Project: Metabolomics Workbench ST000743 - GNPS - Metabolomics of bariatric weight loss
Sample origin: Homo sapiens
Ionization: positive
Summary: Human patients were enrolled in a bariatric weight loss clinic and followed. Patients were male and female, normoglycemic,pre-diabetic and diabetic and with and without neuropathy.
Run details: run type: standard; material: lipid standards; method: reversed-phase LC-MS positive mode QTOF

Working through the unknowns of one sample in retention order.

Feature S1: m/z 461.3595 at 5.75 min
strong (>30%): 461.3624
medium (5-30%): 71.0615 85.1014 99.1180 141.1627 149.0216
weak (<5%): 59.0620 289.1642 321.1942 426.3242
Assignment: Tentative composition C29H49O4+.

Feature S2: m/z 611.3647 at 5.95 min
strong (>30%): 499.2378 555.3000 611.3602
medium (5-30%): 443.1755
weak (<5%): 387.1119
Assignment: Tentative composition C40H52O3P+. Class: Benzene and substituted derivatives. Estimated probability 0.66.
Ranked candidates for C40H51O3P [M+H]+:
- CC(C)(C)c1ccc(OP(Oc2ccc(-c3ccccc3)cc2)Oc2ccc(C(C)(C)C)cc2C(C)(C)C)c(C(C)(C)C)c1 (in silico) 0.10
- other 0.90

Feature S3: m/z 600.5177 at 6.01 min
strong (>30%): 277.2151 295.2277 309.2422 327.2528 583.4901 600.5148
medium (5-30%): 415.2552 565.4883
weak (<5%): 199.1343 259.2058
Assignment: Ion C35H70NO6+, likely [M+NH4]+ of C35H66O6; structure open. Estimated probability 0.74.

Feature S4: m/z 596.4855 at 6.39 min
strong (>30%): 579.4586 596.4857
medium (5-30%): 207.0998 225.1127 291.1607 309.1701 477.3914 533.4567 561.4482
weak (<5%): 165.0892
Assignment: Tentative composition C35H66NO6+. Estimated probability 0.66.

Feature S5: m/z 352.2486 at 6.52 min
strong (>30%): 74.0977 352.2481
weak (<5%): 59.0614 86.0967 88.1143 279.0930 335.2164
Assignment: Composition C20H34NO4+; not identified further. A better scan would help confirm this.

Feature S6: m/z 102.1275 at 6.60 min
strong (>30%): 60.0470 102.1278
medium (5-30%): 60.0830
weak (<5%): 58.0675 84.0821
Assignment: Tentative composition C6H16N+.

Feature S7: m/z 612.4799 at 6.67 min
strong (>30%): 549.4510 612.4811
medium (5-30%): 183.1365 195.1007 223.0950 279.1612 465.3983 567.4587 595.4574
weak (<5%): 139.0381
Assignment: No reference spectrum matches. Formula candidates: C35H66NO7+ (76% of fragment height). Mass differences fit CH3NO to 567.4587.

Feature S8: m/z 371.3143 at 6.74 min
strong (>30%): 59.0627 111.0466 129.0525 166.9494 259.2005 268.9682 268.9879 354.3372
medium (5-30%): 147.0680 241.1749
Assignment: Tentative composition C22H43O4+.
